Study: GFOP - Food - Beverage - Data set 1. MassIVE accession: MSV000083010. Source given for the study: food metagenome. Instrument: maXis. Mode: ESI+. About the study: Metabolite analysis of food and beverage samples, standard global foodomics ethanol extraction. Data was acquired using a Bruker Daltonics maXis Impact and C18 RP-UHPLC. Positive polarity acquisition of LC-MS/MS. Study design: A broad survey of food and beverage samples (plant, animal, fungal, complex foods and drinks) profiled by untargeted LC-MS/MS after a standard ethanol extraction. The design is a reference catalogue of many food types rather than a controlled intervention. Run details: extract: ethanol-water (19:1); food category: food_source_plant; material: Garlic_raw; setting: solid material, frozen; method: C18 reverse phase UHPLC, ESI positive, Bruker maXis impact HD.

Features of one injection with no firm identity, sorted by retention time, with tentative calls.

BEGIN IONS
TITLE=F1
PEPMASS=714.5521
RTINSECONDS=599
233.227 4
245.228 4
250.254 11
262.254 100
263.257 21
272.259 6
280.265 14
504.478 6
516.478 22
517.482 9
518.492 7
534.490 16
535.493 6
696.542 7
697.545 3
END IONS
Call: Tentatively the lipid HexCer 34:2;O3 (C40H75NO9, [M+H]+). Estimated probability 0.53.
Peaks: 696.542: C40H74NO8+ (H2O lost); 534.490: C34H64NO3+; 518.492: C34H64NO2+; 516.478: C34H62NO2+; 504.478: C33H62NO2+; 280.265: C18H34NO+; 272.259: C16H34NO2+; 262.254: C18H32N+; 250.254: C17H32N+; 245.228: C18H29+; 233.227: C17H29+

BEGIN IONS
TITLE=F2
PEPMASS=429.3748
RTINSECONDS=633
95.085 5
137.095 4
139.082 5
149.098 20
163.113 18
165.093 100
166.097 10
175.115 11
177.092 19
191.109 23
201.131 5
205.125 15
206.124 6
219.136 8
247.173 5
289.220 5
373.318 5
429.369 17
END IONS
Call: Ion formula C29H49O2+; adduct and structure open. Class: Prenol lipids. A better scan would help confirm this. Estimated probability 0.94.
Candidates for C29H48O2 [M+H]+, with the chance of each: 30% C=C(C)CCCC(C)CCCC(C)CCCC1(C)CCc2c(C)c(O)c(C)c(C)c2O1; 3% C=C(C)C(CCC(C)CCCC(C)C)CCC1(C)CCc2c(C)c(O)c(C)c(C)c2O1; 67% none of these
Peaks: 205.125: C13H17O2+; 191.109: C12H15O2+; 177.092: C11H13O2+; 165.093: C10H13O2+; 163.113: C11H15O+; 95.085: C7H11+

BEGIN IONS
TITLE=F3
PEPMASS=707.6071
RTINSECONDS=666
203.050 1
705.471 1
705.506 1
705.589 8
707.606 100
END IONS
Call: Best ion formula, uncertain: C44H84ClN2S+. A better scan would help confirm this.

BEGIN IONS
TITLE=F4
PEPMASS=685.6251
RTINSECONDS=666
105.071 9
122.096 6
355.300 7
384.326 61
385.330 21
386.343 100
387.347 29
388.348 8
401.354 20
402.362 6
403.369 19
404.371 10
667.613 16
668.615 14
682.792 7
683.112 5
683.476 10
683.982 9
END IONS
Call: Best ion formula, uncertain: C44H81N2O3+. Estimated probability 0.59.
Candidates for C44H80N2O3 [M+H]+, with the chance of each: 26% CCCCCCCCCCCCCCCCCC(=O)NCc1cccc(CNC(=O)CCCCCCCCCCC(O)CCCCCC)c1; 74% none of these
Peaks: 667.613: C44H79N2O2+ (H2O lost); 403.369: C26H47N2O+; 401.354: C26H45N2O+; 386.343: C26H44NO+; 384.326: C26H42NO+; 122.096: C8H12N+; 105.071: C8H9+

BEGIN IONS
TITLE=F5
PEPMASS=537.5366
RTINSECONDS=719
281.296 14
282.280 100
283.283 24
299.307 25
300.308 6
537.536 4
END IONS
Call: Tentatively N-[2-(hexadecanoylamino)ethyl]hexadecanamide, CCCCCCCCCCCCCCCC(=O)NCCNC(=O)CCCCCCCCCCCCCCC or a related isomer (C34H68N2O2, [M+H]+). Class: Fatty Acyls. Estimated probability 0.68.
Candidates for C34H68N2O2 [M+H]+, with the chance of each: 68% N-[2-(hexadecanoylamino)ethyl]hexadecanamide, CCCCCCCCCCCCCCCC(=O)NCCNC(=O)CCCCCCCCCCCCCCC; 32% none of these
Peaks: 537.536: C34H69N2O2+ (precursor); 299.307: C18H39N2O+; 282.280: C18H36NO+; 281.296: C18H37N2+

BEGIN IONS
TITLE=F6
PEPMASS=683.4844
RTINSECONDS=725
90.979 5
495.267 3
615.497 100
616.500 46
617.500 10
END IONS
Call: Best ion formula, uncertain: C40H68NaO7+. Another ion of the same compound would help confirm this. Estimated probability 0.52.
Peaks: 90.979: C3NaO2+

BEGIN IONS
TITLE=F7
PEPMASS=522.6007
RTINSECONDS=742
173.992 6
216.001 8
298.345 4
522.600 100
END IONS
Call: Best ion formula, uncertain: C36H76N+. A better scan would help confirm this.

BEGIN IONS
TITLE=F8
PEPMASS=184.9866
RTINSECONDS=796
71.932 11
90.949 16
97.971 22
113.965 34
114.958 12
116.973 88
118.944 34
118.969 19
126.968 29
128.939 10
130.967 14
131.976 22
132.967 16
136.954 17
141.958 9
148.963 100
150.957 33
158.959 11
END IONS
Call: Likely inorganic or metal-containing ion. Estimated probability 0.80.
